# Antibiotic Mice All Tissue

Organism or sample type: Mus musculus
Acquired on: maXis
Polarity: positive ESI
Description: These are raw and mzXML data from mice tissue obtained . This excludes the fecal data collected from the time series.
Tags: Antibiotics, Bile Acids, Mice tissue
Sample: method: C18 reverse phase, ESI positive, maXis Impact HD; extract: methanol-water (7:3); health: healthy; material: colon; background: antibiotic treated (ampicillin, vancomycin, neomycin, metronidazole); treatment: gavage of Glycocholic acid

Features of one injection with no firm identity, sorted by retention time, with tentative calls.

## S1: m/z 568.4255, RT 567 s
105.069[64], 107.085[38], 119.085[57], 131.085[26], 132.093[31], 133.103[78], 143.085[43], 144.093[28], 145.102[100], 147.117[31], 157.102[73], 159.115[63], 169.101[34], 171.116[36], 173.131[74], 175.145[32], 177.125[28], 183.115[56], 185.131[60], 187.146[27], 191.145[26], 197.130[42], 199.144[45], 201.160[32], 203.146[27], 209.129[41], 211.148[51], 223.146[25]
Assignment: Fragments with one fitting formula: 173.131 C13H17+, 171.116 C13H15+, 169.101 C13H13+, 147.117 C11H15+, 143.085 C11H11+, 131.085 C10H11+, 119.085 C9H11+, 107.085 C8H11+, 105.069 C8H9+.

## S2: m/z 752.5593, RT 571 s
79.052[5], 89.059[16], 119.081[6], 146.981[8], 177.110[6], 184.035[13] = C4H11NO5P+, 184.072[100] = C5H15NO4P+, 217.195[6] = C16H25+, 269.236[6], 361.277[14] = C26H35N+•, 362.278[6], 365.259[5], 369.357[6], 377.314[8], 385.267[8], 390.319[6], 489.391[6] = C31H53O4+
Assignment: Tentative composition C43H79NO7P+.

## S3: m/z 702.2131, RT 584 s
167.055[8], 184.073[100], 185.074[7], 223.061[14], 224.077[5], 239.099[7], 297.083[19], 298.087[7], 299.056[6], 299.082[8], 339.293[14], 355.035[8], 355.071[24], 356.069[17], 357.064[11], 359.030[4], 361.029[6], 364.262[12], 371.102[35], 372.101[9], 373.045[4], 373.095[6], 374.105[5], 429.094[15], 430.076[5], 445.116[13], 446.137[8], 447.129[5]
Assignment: Reads as siloxane background ion. A better scan would help confirm this. Confidence 0.93.

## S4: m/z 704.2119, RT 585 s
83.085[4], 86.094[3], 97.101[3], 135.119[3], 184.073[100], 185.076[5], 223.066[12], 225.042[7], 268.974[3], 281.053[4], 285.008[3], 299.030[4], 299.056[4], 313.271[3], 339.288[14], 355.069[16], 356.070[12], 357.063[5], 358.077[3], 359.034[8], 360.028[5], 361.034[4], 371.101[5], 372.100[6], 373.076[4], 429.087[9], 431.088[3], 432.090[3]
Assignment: Reads as siloxane background ion. Confidence 0.95.

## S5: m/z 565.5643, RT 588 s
105.068[8], 107.086[10] = C8H11+, 109.065[7] = C7H9O+, 133.097[8] = C5H13N2O2+, 143.085[12] = C11H11+, 145.103[19], 157.098[8], 159.108[8], 171.112[12] = C8H15N2O2+, 173.133[10] = C13H17+, 175.151[16], 181.105[7], 183.115[14], 187.147[14] = C14H19+, 195.120[8], 197.135[14], 199.144[10] = C10H19N2O2+, 200.155[8], 209.138[9], 225.163[8], 252.268[18] = C17H34N+, 264.268[100] = C18H34N+, 265.268[31], 282.277[60] = C18H36NO+, 283.282[13], 310.308[31], 311.302[7], 461.340[7]
Assignment: [M+H]+ of C36H72N2O2; a weak lead is N-[2-(hexadecanoylamino)ethyl]octadecanamide, CCCCCCCCCCCCCCCCCC(=O)NCCNC(=O)CCCCCCCCCCCCCCC or something close to it. A better scan would help confirm this. Confidence 0.60.
Possible structures for C36H72N2O2 [M+H]+ (probability): N-[2-(hexadecanoylamino)ethyl]octadecanamide, CCCCCCCCCCCCCCCCCC(=O)NCCNC(=O)CCCCCCCCCCCCCCC: 0.60 | not listed: 0.40

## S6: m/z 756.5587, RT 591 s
95.083[2], 136.117[2], 146.978[4], 147.100[2], 184.037[3], 184.073[100] = C5H15NO4P+, 185.077[2], 392.305[2], 756.559[50] = C41H79N3O7P+ (precursor)
Assignment: A weak lead: SM 36:5;O3, C41H75N2O7P, [M+NH4]+. A better scan would help confirm this. Confidence 0.55.

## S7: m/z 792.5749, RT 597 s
95.085[5] = C7H11+, 98.982[6], 115.074[8] = C6H11O2+, 117.092[9], 127.155[5], 155.012[5], 164.016[6], 165.164[8], 175.134[23] = C12H17N+•, 178.170[5], 179.142[5] = C12H19O+, 184.028[5], 184.072[100] = C5H15NO4P+, 185.078[21], 294.175[5], 335.247[7], 353.293[5], 407.295[5] = C28H39O2+, 559.414[5], 599.462[5] = C31H68O8P+, 605.483[5], 605.555[13], 606.547[17] = C38H72NO4+, 608.434[5], 778.503[6]
Assignment: C42H83NO10P+; most likely C42H82NO10P as [M+H]+. No structure assigned. Class: Glycerophospholipids. Confidence 0.84.

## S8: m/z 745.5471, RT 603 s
81.060[5], 117.070[6] = C9H9+, 117.095[6], 123.122[4], 131.109[6], 132.099[4], 183.033[4], 184.040[5], 184.073[100] = C5H15NO4P+, 185.070[8] = C11H9N2O+, 193.190[4], 263.241[6], 265.245[4], 364.266[8], 385.273[12] = C25H37O3+, 605.502[6], 605.548[12] = C39H73O4+, 607.489[4], 742.596[5]
Assignment: Likely the lipid PC 32:3 (C40H74NO8P, [M+NH4]+). Confidence 0.80.

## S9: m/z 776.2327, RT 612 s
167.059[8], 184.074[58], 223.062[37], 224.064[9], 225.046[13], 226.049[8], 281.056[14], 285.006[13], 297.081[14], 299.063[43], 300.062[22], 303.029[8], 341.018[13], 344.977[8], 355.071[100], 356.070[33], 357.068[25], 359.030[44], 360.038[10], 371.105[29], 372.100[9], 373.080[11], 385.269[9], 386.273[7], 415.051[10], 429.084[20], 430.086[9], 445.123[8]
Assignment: Reads as siloxane background ion. Confidence 0.95.

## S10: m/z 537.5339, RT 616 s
281.293[19] = C18H37N2+, 282.279[100] = C18H36NO+, 283.280[23], 299.302[8], 300.311[4]
Assignment: C34H69N2O2+; most likely C34H68N2O2 as [M+H]+. No structure assigned. A better scan would help confirm this. Confidence 0.93.
Possible structures for C34H68N2O2 [M+H]+ (probability): N-[2-(hexadecanoylamino)ethyl]hexadecanamide, CCCCCCCCCCCCCCCC(=O)NCCNC(=O)CCCCCCCCCCCCCCC: 0.45 | not listed: 0.55

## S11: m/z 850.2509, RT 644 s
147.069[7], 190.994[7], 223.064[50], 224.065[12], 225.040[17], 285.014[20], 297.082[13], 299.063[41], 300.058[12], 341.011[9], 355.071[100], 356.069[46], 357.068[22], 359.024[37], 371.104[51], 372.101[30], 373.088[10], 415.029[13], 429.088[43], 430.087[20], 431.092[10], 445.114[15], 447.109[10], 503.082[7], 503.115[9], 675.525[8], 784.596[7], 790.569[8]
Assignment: Reads as siloxane background ion. Confidence 0.95.

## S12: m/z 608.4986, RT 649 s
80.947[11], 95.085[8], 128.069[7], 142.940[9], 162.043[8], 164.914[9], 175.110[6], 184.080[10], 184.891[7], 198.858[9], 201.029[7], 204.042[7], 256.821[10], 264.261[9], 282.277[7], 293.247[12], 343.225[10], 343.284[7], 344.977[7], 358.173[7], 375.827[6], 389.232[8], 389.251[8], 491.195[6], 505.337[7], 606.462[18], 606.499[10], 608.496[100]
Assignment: The ion is C38H67NNaO3+. This ion alone may not settle the call.

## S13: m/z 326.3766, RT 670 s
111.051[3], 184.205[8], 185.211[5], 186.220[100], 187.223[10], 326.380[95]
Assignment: Candidate ion formulas, none certain: C22H48N+ (score 0.78, explains 65%). If C22H48N+: assigned ions: 186.220 C12H28N+, 184.205 C12H26N+.

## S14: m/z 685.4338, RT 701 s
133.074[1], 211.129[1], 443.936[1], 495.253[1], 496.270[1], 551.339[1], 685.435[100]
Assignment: Tentative composition C42H63NaO4P+. This ion alone may not settle the call.

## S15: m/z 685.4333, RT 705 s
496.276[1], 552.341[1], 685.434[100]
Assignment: Tentative composition C42H63NaO4P+. This ion alone may not settle the call.

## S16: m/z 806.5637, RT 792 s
79.055[3], 123.119[3], 146.980[36], 161.117[3], 177.107[3], 184.073[100] = C5H15NO4P+, 185.080[9] = C9H13O4+, 376.259[3], 621.469[4], 623.504[4], 624.502[4], 625.518[6] = C41H69O4+, 650.930[3], 747.496[6] = C43H72O8P+, 749.503[6], 749.552[3], 751.514[5], 804.551[7], 806.562[16] = C46H81NO8P+ (precursor)
Assignment: C46H81NO8P+; most likely C46H80NO8P as [M+H]+. No structure assigned. Class: Glycerophospholipids. Confidence 0.89.

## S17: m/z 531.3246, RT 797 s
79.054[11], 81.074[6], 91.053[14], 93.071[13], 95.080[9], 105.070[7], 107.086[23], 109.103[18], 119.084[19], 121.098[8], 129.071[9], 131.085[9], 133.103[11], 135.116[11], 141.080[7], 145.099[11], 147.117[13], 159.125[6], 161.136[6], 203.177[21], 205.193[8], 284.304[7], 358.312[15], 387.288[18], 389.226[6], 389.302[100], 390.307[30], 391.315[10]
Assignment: A weak lead: LPE 22:4, C27H48NO7P, [M+H]+. The selected precursor is its M+1 isotope peak. Confidence 0.55.

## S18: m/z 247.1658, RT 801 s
83.061[4] = C4H7N2+, 107.060[16] = C6H7N2+, 121.077[2], 124.087[100] = C6H10N3+, 125.091[9], 148.085[26], 165.107[3]
Assignment: Tentative composition C12H19N6+. Confidence 0.74.

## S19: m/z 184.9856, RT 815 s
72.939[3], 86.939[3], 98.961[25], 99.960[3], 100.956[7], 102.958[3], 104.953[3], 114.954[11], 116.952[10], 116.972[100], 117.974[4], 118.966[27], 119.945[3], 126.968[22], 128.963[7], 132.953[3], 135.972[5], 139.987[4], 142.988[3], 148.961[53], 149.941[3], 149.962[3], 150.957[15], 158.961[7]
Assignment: Reads as inorganic or metal-containing ion. Confidence 0.80.
